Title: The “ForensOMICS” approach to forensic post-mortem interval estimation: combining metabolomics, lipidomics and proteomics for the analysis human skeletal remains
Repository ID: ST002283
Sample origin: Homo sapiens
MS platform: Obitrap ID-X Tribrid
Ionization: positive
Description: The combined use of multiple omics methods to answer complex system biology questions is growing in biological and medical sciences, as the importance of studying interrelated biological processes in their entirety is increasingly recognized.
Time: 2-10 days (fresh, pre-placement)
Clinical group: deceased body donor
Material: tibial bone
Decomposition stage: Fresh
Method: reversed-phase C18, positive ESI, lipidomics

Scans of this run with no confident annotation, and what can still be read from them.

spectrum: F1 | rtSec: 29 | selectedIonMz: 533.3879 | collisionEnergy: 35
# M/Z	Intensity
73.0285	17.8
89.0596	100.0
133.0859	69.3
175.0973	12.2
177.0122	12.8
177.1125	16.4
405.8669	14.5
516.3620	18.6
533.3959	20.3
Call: Low-mass fragments fit 89.0596 C4H9O2+, 73.0285 C3H5O2+. Often a marker: 89.0596 (polyethylene glycol unit); isomers are possible. The spectrum may be mixed.

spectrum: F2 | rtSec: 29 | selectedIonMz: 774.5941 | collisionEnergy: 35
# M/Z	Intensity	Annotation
89.0596	59.6	C4H9O2+
115.1107	16.6
133.0860	52.3
166.0795	20.3
246.9420	20.3
644.7667	25.0
677.4819	26.2
774.5941	100.0	precursor
Call: Ion formula probably C39H84NO13+.
Possible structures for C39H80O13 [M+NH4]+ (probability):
CCCCCCCCCCCCCCCOCCOCCOCCOCCOCCOCCOCCOCCOCCOCCOCCOCCO (0.16)
CCCCCCCCCCOCCOCCOCCOCCOCCOCCOCCOCCOCCOCCOCCOCCOCCCCC (0.03)
other (0.81)

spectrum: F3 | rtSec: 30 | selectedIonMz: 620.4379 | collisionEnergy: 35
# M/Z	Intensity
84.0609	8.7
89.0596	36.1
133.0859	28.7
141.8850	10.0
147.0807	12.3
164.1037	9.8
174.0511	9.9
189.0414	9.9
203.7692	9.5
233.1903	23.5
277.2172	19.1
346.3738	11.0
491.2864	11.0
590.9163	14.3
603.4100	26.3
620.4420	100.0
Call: Losses from the precursor: NH3 to 603.4100. Low-mass fragments fit 89.0596 C4H9O2+. Often a marker: 89.0596 (polyethylene glycol unit); isomers are possible.

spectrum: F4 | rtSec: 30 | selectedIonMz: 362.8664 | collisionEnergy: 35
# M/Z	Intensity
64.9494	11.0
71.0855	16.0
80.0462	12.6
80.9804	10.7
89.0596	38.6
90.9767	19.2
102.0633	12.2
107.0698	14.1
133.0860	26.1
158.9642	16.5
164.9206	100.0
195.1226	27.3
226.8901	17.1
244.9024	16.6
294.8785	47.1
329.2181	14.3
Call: Likely inorganic or metal-containing ion. The spectrum may be mixed.

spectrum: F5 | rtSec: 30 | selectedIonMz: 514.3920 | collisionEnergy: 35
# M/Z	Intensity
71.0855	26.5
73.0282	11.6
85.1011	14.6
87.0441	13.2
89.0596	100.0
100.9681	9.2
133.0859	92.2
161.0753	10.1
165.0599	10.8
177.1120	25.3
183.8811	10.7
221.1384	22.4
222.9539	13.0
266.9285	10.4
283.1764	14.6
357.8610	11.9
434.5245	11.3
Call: Low-mass fragments fit 89.0596 C4H9O2+, 87.0441 C4H7O2+, 85.1011 C6H13+, 73.0282 C3H5O2+, 71.0855 C5H11+. Often a marker: 89.0596 (polyethylene glycol unit); isomers are possible.

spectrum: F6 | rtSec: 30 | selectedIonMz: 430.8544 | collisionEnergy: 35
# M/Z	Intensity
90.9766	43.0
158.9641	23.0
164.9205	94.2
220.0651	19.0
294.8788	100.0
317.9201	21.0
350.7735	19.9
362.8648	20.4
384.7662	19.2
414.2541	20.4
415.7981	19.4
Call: Likely inorganic or metal-containing ion.

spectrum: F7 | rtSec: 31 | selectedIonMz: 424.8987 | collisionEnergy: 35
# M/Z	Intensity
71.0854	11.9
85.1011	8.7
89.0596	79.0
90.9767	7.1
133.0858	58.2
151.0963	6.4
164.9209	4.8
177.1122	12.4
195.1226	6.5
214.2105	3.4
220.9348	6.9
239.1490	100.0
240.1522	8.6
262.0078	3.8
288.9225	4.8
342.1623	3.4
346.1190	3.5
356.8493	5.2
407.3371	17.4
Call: Low-mass fragments fit 89.0596 C4H9O2+, 85.1011 C6H13+, 71.0854 C5H11+. Often a marker: 89.0596 (polyethylene glycol unit); isomers are possible. The spectrum may be mixed.

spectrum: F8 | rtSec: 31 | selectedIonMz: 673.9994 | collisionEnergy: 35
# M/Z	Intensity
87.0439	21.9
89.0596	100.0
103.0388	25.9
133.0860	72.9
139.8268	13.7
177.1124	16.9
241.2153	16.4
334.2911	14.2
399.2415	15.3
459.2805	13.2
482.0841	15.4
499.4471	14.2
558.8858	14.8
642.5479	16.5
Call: Low-mass fragments fit 103.0388 C4H7O3+, 89.0596 C4H9O2+, 87.0439 C4H7O2+. Often a marker: 89.0596 (polyethylene glycol unit); isomers are possible. The spectrum may be mixed.
